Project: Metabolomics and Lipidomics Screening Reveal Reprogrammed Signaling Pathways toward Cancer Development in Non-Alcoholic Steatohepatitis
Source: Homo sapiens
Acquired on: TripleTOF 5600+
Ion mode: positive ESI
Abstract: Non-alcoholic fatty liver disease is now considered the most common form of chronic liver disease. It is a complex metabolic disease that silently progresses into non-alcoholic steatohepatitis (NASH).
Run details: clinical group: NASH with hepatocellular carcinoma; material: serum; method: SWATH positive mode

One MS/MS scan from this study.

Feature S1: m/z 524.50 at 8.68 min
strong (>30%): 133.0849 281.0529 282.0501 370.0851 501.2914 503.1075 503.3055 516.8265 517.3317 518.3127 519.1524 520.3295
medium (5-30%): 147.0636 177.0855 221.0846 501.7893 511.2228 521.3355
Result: Reads as siloxane background ion. A better scan would help confirm this.
